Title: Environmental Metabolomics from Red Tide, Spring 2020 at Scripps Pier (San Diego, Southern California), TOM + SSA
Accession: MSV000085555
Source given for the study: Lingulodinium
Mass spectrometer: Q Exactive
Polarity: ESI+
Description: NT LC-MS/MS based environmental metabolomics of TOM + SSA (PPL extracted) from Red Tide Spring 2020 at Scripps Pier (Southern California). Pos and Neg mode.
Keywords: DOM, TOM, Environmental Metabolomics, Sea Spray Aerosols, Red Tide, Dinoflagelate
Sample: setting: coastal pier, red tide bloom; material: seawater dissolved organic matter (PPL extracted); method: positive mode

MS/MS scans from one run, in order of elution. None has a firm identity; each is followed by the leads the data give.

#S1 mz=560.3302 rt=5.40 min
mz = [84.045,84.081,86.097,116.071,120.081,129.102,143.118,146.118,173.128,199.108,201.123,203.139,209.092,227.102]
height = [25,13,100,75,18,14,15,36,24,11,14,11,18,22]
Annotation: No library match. Formula candidates: C28H47N3NaO7+ 0.33. Low-mass fragments fit 173.128 C8H17N2O2+, 146.118 C7H16NO2+, 143.118 C7H15N2O+, 116.071 C5H10NO2+, 86.097 C5H12N+, 84.081 C5H10N+, 84.045 C4H6NO+.

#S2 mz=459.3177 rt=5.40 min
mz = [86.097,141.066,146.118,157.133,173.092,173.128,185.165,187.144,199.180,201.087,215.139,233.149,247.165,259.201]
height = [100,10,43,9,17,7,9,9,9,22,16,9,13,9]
ann = ["C5H12N+","C6H9N2O2+","C7H16NO2+","C8H17N2O+","C7H13N2O3+","C8H17N2O2+","C10H21N2O+","C9H19N2O2+","C11H23N2O+","C8H13N2O4+","C10H19N2O3+","C10H21N2O4+","C11H23N2O4+","C13H27N2O3+"]
Annotation: Likely formula C22H42N4O6 ([M+H]+, ion C22H43N4O6+). Estimated probability 0.81.

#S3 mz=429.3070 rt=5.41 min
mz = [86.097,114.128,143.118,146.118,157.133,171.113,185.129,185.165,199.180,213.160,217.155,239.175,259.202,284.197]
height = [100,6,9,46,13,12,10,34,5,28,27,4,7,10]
ann = ["C5H12N+","C7H16N+","C7H15N2O+","C7H16NO2+","C8H17N2O+","C8H15N2O2+","C9H17N2O2+","C10H21N2O+","C11H23N2O+","C11H21N2O2+","C10H21N2O3+","","C13H27N2O3+","C14H26N3O3+"]
Annotation: Likely formula C21H40N4O5 ([M+H]+, ion C21H41N4O5+). Estimated probability 0.87.

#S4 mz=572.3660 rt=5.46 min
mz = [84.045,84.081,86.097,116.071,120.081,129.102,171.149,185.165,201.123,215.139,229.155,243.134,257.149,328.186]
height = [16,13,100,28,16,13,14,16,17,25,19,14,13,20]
ann = ["C4H6NO+","C5H10N+","C5H12N+","C5H10NO2+","","","C9H19N2O+","C10H21N2O+","C9H17N2O3+","C10H19N2O3+","C11H21N2O3+","C11H19N2O4+","C12H21N2O4+","C15H26N3O5+"]
Annotation: Best ion formula, uncertain: C27H50N5O8+. This scan alone may not settle the call. Estimated probability 0.73.

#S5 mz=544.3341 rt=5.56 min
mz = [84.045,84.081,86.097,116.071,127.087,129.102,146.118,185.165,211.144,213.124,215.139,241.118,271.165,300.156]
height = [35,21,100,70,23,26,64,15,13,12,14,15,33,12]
ann = ["C4H6NO+","C5H10N+","C5H12N+","C5H10NO2+","C6H11N2O+","","C7H16NO2+","C10H21N2O+","C11H19N2O2+","C10H17N2O3+","C10H19N2O3+","C11H17N2O4+","C13H23N2O4+","C13H22N3O5+"]
Annotation: Best ion formula, uncertain: C25H46N5O8+. Estimated probability 0.59.

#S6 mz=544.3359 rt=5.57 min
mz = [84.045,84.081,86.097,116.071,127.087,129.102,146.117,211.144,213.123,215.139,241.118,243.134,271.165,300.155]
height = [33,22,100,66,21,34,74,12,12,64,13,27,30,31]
ann = ["C4H6NO+","C5H10N+","C5H12N+","C5H10NO2+","C6H11N2O+","","C7H16NO2+","C11H19N2O2+","C10H17N2O3+","C10H19N2O3+","C11H17N2O4+","C11H19N2O4+","C13H23N2O4+","C13H22N3O5+"]
Annotation: Best ion formula, uncertain: C25H46N5O8+. Estimated probability 0.59.

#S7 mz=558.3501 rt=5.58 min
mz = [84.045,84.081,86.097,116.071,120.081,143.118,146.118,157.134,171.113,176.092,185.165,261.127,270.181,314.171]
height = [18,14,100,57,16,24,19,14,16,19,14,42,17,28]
ann = ["C4H6NO+","C5H10N+","C5H12N+","C5H10NO2+","","C7H15N2O+","C7H16NO2+","C8H17N2O+","C8H15N2O2+","C7H14NO4+","C10H21N2O+","","C13H24N3O3+","C14H24N3O5+"]
Annotation: Likely formula C26H47N5O8 ([M+H]+, ion C26H48N5O8+). This scan alone may not settle the call. Estimated probability 0.75.

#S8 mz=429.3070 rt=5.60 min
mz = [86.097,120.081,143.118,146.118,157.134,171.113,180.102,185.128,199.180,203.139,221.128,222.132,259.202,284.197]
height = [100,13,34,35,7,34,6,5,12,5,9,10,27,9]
ann = ["C5H12N+","","C7H15N2O+","C7H16NO2+","C8H17N2O+","C8H15N2O2+","C10H14NO2+","C9H17N2O2+","C11H23N2O+","C9H19N2O3+","C12H17N2O2+","","C13H27N2O3+","C14H26N3O3+"]
Annotation: Likely formula C21H40N4O5 ([M+H]+, ion C21H41N4O5+). Estimated probability 0.85.

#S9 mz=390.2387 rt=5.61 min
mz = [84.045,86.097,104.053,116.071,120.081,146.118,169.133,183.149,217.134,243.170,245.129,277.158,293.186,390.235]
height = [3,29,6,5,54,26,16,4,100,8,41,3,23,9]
ann = ["","C5H12N+","","C5H10NO2+","","C7H16NO2+","C9H17N2O+","C10H19N2O+","C13H17N2O+","C12H23N2O3+","C14H17N2O2+","","C16H25N2O3+","precursor"]
Annotation: Likely formula C21H31N3O4 ([M+H]+, ion C21H32N3O4+). This scan alone may not settle the call. Estimated probability 0.91.

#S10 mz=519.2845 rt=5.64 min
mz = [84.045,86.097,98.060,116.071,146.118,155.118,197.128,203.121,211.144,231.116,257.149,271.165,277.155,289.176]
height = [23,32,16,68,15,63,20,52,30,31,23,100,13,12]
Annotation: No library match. No confident formula. Low-mass fragments fit 155.118 C8H15N2O+, 146.118 C7H16NO2+, 116.071 C5H10NO2+, 98.060 C5H8NO+, 86.097 C5H12N+, 84.045 C4H6NO+.

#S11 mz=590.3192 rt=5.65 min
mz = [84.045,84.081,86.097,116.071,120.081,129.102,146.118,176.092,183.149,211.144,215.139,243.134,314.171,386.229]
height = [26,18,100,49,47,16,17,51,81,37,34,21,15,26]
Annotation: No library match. No confident formula. Low-mass fragments fit 146.118 C7H16NO2+, 116.071 C5H10NO2+, 86.097 C5H12N+, 84.081 C5H10N+, 84.045 C4H6NO+.

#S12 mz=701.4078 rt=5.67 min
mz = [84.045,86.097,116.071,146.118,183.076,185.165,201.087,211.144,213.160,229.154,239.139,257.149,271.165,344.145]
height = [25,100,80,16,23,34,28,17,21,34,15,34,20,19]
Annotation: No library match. Formula candidates: C41H54FN4O5+ 0.38. Low-mass fragments fit 146.118 C7H16NO2+, 116.071 C5H10NO2+, 86.097 C5H12N+, 84.045 C4H6NO+.

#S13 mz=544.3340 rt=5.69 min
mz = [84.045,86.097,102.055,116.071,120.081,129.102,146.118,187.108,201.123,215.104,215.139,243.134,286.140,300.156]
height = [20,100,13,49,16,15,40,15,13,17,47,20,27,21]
ann = ["C4H6NO+","C5H12N+","C4H8NO2+","C5H10NO2+","","","C7H16NO2+","C8H15N2O3+","C9H17N2O3+","C9H15N2O4+","C10H19N2O3+","C11H19N2O4+","C12H20N3O5+","C13H22N3O5+"]
Annotation: Best ion formula, uncertain: C25H46N5O8+. Estimated probability 0.59.

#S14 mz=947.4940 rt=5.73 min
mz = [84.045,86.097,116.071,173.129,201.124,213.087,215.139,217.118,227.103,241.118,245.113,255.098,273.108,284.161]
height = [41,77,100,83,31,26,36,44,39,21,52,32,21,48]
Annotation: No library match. No confident formula. Low-mass fragments fit 173.129 C8H17N2O2+, 116.071 C5H10NO2+.

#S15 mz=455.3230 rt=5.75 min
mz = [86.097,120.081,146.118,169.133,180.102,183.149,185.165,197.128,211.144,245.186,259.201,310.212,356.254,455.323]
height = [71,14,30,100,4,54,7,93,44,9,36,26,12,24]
ann = ["C5H12N+","","C7H16NO2+","C9H17N2O+","C10H14NO2+","C10H19N2O+","C10H21N2O+","C10H17N2O2+","C11H19N2O2+","C12H25N2O3+","C13H27N2O3+","C16H28N3O3+","C18H34N3O4+","precursor"]
Annotation: Likely formula C23H42N4O5 ([M+H]+, ion C23H43N4O5+). Estimated probability 0.82.

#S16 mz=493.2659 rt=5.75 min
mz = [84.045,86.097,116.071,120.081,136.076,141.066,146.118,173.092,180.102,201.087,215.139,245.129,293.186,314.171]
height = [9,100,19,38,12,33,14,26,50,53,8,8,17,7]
ann = ["C4H6NO+","C5H12N+","C5H10NO2+","","C8H10NO+","C6H9N2O2+","C7H16NO2+","C7H13N2O3+","C10H14NO2+","C8H13N2O4+","C10H19N2O3+","C14H17N2O2+","C16H25N2O3+","C14H24N3O5+"]
Annotation: Likely formula C24H36N4O7 ([M+H]+, ion C24H37N4O7+). Class: Polypeptides. Estimated probability 0.82.

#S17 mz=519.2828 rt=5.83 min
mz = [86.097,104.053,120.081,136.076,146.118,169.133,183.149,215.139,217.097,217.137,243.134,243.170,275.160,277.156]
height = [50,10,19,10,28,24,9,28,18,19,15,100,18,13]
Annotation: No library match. No confident formula. Low-mass fragments fit 169.133 C9H17N2O+, 146.118 C7H16NO2+, 136.076 C8H10NO+, 86.097 C5H12N+.

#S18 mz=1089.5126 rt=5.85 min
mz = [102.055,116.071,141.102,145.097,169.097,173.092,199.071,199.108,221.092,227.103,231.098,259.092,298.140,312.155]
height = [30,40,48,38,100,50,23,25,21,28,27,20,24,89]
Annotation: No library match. No confident formula. Low-mass fragments fit 173.092 C7H13N2O3+, 169.097 C8H13N2O2+, 145.097 C6H13N2O2+, 141.102 C7H13N2O+, 116.071 C5H10NO2+, 102.055 C4H8NO2+.

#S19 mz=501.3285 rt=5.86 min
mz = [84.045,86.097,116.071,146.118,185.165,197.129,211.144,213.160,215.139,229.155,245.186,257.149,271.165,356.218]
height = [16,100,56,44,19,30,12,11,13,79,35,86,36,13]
ann = ["C4H6NO+","C5H12N+","C5H10NO2+","C7H16NO2+","C10H21N2O+","C10H17N2O2+","C11H19N2O2+","C11H21N2O2+","C10H19N2O3+","C11H21N2O3+","C12H25N2O3+","C12H21N2O4+","C13H23N2O4+","C17H30N3O5+"]
Annotation: Likely formula C24H44N4O7 ([M+H]+, ion C24H45N4O7+). Estimated probability 0.82.

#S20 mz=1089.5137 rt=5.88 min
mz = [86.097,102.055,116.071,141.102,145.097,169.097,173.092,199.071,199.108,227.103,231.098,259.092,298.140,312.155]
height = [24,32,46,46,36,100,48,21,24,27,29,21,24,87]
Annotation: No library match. No confident formula. Low-mass fragments fit 173.092 C7H13N2O3+, 169.097 C8H13N2O2+, 145.097 C6H13N2O2+, 141.102 C7H13N2O+, 116.071 C5H10NO2+, 102.055 C4H8NO2+, 86.097 C5H12N+.

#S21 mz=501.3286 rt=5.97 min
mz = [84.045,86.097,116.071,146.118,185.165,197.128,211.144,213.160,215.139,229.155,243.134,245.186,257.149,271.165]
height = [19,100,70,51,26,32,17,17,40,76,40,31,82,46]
ann = ["C4H6NO+","C5H12N+","C5H10NO2+","C7H16NO2+","C10H21N2O+","C10H17N2O2+","C11H19N2O2+","C11H21N2O2+","C10H19N2O3+","C11H21N2O3+","C11H19N2O4+","C12H25N2O3+","C12H21N2O4+","C13H23N2O4+"]
Annotation: Likely formula C24H44N4O7 ([M+H]+, ion C24H45N4O7+). Estimated probability 0.82.

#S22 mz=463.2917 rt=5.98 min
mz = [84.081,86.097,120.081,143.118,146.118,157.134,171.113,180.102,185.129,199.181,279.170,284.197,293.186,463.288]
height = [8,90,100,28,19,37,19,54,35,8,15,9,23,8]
ann = ["C5H10N+","C5H12N+","","C7H15N2O+","C7H16NO2+","C8H17N2O+","C8H15N2O2+","C10H14NO2+","C9H17N2O2+","C11H23N2O+","C15H23N2O3+","C14H26N3O3+","C16H25N2O3+","precursor"]
Annotation: Likely formula C24H38N4O5 ([M+H]+, ion C24H39N4O5+). Class: Polypeptides. Estimated probability 0.87.

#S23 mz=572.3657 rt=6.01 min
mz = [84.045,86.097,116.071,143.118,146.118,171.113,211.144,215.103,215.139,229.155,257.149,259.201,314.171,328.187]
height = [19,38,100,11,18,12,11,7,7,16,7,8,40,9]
ann = ["C4H6NO+","C5H12N+","C5H10NO2+","C7H15N2O+","C7H16NO2+","C8H15N2O2+","C11H19N2O2+","C9H15N2O4+","C10H19N2O3+","C11H21N2O3+","C12H21N2O4+","C13H27N2O3+","C14H24N3O5+","C15H26N3O5+"]
Annotation: Likely formula C27H49N5O8 ([M+H]+, ion C27H50N5O8+). Estimated probability 0.82.

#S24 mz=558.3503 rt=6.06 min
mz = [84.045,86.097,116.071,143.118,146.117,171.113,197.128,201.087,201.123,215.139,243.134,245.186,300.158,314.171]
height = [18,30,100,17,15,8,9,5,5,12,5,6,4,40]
ann = ["C4H6NO+","C5H12N+","C5H10NO2+","C7H15N2O+","C7H16NO2+","C8H15N2O2+","C10H17N2O2+","C8H13N2O4+","C9H17N2O3+","C10H19N2O3+","C11H19N2O4+","C12H25N2O3+","","C14H24N3O5+"]
Annotation: Likely formula C26H47N5O8 ([M+H]+, ion C26H48N5O8+). Estimated probability 0.82.

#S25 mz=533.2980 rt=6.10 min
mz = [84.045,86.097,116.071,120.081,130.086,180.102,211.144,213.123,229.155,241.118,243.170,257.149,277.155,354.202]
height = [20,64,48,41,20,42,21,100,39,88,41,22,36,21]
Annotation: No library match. Formula candidates: C25H46N2O8P+ 0.16. Low-mass fragments fit 130.086 C6H12NO2+, 116.071 C5H10NO2+, 86.097 C5H12N+, 84.045 C4H6NO+.

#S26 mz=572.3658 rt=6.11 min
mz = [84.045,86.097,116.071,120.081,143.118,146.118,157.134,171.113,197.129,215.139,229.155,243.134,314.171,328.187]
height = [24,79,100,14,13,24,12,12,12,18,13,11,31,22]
ann = ["C4H6NO+","C5H12N+","C5H10NO2+","","C7H15N2O+","C7H16NO2+","C8H17N2O+","C8H15N2O2+","C10H17N2O2+","C10H19N2O3+","C11H21N2O3+","C11H19N2O4+","C14H24N3O5+","C15H26N3O5+"]
Annotation: Likely formula C27H49N5O8 ([M+H]+, ion C27H50N5O8+). Estimated probability 0.82.

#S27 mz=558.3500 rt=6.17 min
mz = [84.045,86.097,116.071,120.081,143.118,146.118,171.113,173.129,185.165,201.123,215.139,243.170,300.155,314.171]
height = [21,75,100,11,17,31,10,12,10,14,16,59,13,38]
ann = ["C4H6NO+","C5H12N+","C5H10NO2+","","C7H15N2O+","C7H16NO2+","C8H15N2O2+","C8H17N2O2+","C10H21N2O+","C9H17N2O3+","C10H19N2O3+","C12H23N2O3+","C13H22N3O5+","C14H24N3O5+"]
Annotation: Likely formula C26H47N5O8 ([M+H]+, ion C26H48N5O8+). Estimated probability 0.82.

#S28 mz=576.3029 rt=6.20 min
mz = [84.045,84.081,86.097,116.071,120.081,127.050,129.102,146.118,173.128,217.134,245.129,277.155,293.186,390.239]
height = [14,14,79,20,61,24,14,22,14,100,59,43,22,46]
ann = ["C4H6NO+","C5H10N+","C5H12N+","C5H10NO2+","","C5H7N2O2+","","C7H16NO2+","C8H17N2O2+","C13H17N2O+","C14H17N2O2+","C15H21N2O3+","C16H25N2O3+","C21H32N3O4+"]
Annotation: Best ion formula, uncertain: C28H42N5O8+. Estimated probability 0.59.

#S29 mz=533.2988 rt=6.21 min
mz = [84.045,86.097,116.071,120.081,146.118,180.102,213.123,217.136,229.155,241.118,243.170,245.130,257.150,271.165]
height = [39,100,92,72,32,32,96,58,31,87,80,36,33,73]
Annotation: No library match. No confident formula. Low-mass fragments fit 146.118 C7H16NO2+, 116.071 C5H10NO2+, 86.097 C5H12N+.
